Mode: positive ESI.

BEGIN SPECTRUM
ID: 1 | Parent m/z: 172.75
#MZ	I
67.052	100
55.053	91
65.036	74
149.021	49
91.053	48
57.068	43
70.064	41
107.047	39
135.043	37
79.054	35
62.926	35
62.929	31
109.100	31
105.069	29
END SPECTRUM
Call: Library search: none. Formula: undetermined. Observed at 14.7 min.

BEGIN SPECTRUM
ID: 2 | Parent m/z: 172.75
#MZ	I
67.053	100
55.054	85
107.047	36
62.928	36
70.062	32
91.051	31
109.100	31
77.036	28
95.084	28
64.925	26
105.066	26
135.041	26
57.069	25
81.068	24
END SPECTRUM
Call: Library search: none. Formula: undetermined. Observed at 14.8 min.

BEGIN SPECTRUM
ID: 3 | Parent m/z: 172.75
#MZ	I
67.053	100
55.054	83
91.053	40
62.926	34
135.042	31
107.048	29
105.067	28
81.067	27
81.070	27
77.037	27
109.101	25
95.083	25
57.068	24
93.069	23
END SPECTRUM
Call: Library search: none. Formula: undetermined. Observed at 14.8 min.

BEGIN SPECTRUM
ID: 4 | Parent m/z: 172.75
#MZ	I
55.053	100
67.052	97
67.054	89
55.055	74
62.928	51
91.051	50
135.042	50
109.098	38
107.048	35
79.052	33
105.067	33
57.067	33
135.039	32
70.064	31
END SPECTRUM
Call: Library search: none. Formula: undetermined. Observed at 14.8 min.

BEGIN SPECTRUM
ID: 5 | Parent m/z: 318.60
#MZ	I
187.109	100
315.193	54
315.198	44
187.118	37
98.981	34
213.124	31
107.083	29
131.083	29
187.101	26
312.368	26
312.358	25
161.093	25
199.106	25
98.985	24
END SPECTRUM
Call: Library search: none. Formula: undetermined. Observed at 14.8 min.

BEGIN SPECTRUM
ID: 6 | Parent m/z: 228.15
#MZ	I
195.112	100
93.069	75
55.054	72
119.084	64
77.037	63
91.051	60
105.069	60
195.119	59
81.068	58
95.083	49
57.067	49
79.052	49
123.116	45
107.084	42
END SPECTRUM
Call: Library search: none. Formula: undetermined. Observed at 14.8 min.

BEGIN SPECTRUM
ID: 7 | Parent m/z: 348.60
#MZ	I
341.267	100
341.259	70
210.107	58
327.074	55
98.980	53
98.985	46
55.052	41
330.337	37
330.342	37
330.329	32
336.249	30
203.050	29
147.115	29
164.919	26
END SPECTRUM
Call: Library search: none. Formula: undetermined. Observed at 14.8 min.

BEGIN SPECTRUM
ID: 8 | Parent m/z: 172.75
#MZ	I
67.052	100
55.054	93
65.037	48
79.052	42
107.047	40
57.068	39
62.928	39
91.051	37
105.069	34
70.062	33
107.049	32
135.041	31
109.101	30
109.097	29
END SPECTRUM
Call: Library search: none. Formula: undetermined. Observed at 14.7 min.

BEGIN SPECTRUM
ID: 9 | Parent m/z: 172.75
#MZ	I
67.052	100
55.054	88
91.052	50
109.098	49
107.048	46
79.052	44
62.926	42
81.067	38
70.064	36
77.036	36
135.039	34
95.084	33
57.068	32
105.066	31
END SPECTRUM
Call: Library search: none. Formula: undetermined. Observed at 14.8 min.

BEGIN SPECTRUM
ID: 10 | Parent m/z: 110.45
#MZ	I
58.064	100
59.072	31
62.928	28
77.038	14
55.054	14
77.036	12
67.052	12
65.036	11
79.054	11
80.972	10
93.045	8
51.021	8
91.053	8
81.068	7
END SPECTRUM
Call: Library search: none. Formula: undetermined. Observed at 14.8 min.

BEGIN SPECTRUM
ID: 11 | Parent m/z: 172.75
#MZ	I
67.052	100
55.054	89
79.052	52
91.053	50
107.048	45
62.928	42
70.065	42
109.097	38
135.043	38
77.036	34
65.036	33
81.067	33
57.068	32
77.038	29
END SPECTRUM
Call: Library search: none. Formula: undetermined. Observed at 14.7 min.

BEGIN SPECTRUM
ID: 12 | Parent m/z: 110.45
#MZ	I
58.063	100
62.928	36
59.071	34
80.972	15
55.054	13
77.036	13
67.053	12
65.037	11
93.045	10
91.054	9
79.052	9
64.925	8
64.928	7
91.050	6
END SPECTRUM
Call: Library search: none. Formula: undetermined. Observed at 14.7 min.

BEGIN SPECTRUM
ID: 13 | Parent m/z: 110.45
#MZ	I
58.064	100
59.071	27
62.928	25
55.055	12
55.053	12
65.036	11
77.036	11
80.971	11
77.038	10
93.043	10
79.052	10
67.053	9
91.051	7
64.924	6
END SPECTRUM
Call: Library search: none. Formula: undetermined. Observed at 14.8 min.

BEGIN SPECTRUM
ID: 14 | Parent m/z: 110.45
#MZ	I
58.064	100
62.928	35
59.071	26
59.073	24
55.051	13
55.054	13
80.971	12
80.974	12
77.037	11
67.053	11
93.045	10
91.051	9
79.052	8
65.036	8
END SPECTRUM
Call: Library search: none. Formula: undetermined. Observed at 14.7 min.

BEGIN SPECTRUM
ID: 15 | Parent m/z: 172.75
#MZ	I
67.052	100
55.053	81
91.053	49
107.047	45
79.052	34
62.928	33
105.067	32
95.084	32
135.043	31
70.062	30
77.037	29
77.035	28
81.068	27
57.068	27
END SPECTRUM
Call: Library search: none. Formula: undetermined. Observed at 14.8 min.

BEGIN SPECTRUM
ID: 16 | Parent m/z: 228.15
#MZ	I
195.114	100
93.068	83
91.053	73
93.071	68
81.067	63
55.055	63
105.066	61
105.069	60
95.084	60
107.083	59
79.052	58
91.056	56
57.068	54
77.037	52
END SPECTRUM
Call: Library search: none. Formula: undetermined. Small ions: 55.055 C4H7+. Observed at 14.8 min.

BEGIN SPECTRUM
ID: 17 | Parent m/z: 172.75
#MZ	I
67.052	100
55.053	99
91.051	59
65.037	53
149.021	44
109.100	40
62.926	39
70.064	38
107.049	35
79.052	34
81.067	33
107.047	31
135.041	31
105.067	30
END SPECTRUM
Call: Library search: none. Formula: undetermined. Observed at 14.7 min.

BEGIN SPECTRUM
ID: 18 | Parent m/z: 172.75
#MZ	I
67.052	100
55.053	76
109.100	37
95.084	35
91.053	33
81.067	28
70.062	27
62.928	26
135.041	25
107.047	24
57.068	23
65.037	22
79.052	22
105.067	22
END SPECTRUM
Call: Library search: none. Formula: undetermined. Observed at 14.8 min.

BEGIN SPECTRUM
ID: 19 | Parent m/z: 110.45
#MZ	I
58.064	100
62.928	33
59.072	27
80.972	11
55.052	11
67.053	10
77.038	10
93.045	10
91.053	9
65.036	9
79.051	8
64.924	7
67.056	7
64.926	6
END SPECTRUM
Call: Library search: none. Formula: undetermined. Observed at 14.7 min.

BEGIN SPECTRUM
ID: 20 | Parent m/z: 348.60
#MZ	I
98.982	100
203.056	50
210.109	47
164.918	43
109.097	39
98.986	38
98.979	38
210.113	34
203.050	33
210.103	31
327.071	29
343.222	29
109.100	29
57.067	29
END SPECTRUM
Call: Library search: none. Formula: undetermined. Observed at 14.7 min.

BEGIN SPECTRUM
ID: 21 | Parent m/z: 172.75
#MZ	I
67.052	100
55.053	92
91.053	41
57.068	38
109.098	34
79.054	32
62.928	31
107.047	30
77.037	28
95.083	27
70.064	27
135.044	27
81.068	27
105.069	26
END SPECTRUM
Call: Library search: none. Formula: undetermined. Observed at 14.8 min.

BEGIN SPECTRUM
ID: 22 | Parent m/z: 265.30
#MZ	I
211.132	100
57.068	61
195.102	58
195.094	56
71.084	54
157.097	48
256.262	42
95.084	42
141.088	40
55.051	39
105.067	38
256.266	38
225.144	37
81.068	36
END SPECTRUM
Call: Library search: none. Formula: undetermined. Observed at 14.8 min.

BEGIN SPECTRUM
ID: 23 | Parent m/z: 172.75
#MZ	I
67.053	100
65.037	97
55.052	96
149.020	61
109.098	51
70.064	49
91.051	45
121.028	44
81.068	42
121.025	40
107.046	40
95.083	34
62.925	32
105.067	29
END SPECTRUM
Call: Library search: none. Formula: undetermined. Observed at 14.7 min.

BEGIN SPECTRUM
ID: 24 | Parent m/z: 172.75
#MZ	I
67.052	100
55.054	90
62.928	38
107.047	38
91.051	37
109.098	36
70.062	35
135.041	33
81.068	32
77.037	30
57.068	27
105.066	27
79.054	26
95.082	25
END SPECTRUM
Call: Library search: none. Formula: undetermined. Observed at 14.8 min.

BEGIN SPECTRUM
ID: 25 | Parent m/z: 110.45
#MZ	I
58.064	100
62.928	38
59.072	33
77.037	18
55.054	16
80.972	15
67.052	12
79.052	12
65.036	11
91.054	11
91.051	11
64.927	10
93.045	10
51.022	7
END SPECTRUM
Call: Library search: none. Formula: undetermined. Observed at 14.8 min.

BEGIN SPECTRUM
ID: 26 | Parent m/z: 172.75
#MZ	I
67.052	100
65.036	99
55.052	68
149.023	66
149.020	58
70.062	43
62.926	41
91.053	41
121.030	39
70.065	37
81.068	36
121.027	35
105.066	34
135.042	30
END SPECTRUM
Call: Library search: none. Formula: undetermined. Observed at 14.7 min.

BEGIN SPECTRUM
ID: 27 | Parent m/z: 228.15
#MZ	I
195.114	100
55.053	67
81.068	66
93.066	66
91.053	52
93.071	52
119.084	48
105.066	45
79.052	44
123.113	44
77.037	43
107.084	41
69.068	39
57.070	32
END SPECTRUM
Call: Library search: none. Formula: undetermined. Small ions: 57.070 C4H9+. Observed at 14.8 min.

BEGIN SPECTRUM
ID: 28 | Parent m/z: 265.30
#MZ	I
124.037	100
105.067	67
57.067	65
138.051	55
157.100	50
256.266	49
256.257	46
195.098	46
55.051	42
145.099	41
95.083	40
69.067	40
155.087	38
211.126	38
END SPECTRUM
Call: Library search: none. Formula: undetermined. Observed at 14.8 min.

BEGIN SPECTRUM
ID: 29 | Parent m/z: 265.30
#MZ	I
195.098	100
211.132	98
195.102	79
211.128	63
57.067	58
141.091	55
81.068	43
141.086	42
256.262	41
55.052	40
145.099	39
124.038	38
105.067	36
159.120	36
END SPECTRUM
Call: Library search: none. Formula: undetermined. Observed at 14.8 min.

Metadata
Species named by the depositors: Water
Sample: method: pre-defined method, reversed-phase LC-HRMS; material: river water passive sampler extract
Tags: Network
Repository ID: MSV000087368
